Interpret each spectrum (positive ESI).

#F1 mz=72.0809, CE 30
55.0546 ... 8% "C4H7+ (NH3 lost)" / 57.0577 ... 2% / 72.0809 ... 100% "C4H10N+ (precursor)"
Call: The ion is C4H10N+. May be an in-source fragment. (p = 1.00). Retention time: 10.2 min.

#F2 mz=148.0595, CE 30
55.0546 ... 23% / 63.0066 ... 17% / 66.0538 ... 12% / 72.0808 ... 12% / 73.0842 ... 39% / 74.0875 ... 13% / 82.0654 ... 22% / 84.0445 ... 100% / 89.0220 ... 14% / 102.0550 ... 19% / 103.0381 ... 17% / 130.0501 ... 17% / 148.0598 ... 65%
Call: Mass differences fit CH3NO to 103.0381, CH2O2 to 102.0550, CH2O2 + H2O to 84.0445. Low-mass fragments fit 130.0501 C5H8NO3+, 102.0550 C4H8NO2+, 84.0445 C4H6NO+, 82.0654 C5H8N+, 72.0808 C4H10N+. Often a marker: 84.0445 (glutamate or glutamine fragment); isomers are possible. Retention time: 10.2 min.

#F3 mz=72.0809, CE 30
55.0546 ... 9% "C4H7+ (NH3 lost)" / 57.0577 ... 3% / 72.0809 ... 100% "C4H10N+ (precursor)"
Call: The ion is C4H10N+. May be an in-source fragment. (p = 1.00). Retention time: 10.2 min.

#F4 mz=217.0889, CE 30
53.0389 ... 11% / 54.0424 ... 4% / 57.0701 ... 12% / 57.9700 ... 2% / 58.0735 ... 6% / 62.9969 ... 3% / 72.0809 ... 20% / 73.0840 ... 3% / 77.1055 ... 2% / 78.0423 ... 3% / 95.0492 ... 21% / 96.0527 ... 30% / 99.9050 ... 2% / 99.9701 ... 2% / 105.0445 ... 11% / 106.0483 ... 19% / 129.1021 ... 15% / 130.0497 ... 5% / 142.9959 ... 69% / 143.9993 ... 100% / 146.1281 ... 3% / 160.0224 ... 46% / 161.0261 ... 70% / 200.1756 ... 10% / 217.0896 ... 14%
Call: Likely magnesium adduct ion: MgC4H16N3O4Na+. (p = 0.55). Retention time: 10.3 min.

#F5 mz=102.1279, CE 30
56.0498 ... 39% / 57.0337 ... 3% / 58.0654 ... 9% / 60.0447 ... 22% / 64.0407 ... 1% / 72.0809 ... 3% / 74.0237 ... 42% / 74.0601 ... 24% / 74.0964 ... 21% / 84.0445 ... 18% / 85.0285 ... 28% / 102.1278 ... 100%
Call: Ion C6H16N+, likely [M+H]+ of C6H15N; structure open. The spectrum may be mixed. Retention time: 10.3 min.

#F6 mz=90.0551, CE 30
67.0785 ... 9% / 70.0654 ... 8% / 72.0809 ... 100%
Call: Ion formula probably C3H8NO2+. Some main peaks are unassigned, so the spectrum may be mixed. Retention time: 10.3 min.

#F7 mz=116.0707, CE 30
54.7877 ... 2% / 66.9188 ... 2% / 70.0653 ... 100% "C4H8N+ pyrrolinium (proline/pyrrolidine immonium)" / 71.2877 ... 2% / 116.0707 ... 25% "C5H10NO2+ (precursor)"
Call: Likely Proline, O=C(O)C1CCCN1 (C5H9NO2, [M+H]+). Likely class: Carboxylic acids and derivatives. A better scan would help confirm this. (p = 0.89). Retention time: 10.3 min.
Structure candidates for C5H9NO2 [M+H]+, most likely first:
  Proline, O=C(O)C1CCCN1, p=89%
  other, p=11%

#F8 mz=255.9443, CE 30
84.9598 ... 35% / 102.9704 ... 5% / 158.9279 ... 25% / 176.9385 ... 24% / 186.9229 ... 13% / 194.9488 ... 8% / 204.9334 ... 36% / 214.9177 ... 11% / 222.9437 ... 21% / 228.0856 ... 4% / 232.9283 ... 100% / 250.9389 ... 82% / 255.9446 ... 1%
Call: Reads as inorganic or metal-containing ion. (p = 0.80). Retention time: 10.3 min.

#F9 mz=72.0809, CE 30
55.0546 ... 5% "C4H7+ (NH3 lost)" / 57.0577 ... 1% / 72.0809 ... 100% "C4H10N+ (precursor)"
Call: The ion is C4H10N+. May be an in-source fragment. (p = 1.00). Retention time: 10.3 min.

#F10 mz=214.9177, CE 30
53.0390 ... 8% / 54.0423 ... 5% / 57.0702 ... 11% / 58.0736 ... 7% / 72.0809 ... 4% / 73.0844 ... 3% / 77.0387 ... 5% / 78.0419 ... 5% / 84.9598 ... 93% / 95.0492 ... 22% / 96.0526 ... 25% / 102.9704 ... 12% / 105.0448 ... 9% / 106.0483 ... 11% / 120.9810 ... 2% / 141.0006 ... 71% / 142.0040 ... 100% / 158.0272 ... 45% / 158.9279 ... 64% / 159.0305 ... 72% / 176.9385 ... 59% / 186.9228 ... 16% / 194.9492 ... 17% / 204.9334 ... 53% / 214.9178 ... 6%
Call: Reads as inorganic or metal-containing ion. A better scan would help confirm this. (p = 0.78) The spectrum may be mixed. Retention time: 10.3 min.

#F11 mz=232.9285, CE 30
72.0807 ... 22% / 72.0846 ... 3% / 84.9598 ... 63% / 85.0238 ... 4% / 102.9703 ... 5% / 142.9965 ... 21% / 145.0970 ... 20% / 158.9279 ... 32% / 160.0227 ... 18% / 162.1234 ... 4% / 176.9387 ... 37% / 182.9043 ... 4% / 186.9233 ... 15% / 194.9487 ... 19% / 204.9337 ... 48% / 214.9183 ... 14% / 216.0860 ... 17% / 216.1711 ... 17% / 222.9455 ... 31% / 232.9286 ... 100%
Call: Reads as inorganic or metal-containing ion. (p = 0.80). Retention time: 10.3 min.

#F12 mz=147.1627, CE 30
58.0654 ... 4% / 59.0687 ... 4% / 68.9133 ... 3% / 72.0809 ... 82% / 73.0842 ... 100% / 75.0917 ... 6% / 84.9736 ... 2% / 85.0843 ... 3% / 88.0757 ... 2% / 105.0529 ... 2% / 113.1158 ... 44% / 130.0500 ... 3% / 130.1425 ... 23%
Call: Not annotated. The spectrum may be mixed. Retention time: 10.3 min.

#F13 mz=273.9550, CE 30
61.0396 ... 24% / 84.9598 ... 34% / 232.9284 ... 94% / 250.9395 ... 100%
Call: Reads as inorganic or metal-containing ion. (p = 0.80). Retention time: 10.3 min.

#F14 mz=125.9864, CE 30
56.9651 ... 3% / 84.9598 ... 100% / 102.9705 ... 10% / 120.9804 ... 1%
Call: Likely calcium adduct ion: CaC3H4NO2+. (p = 0.65). Retention time: 10.3 min.

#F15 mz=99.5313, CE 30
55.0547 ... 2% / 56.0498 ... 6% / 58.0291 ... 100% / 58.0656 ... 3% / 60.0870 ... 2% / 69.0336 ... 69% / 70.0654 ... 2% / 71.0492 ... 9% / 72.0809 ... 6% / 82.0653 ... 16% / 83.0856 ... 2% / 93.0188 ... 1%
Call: Unassigned. Retention time: 10.3 min.

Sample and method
Organism or sample type: Arabidopsis thaliana
MS platform: Thermo Q Exactive HF hybrid Orbitrap
Material: plant tissue
Method: HILIC amide, positive mode
Study: Arabidopsis Nit1 knockout metabolomics
Repository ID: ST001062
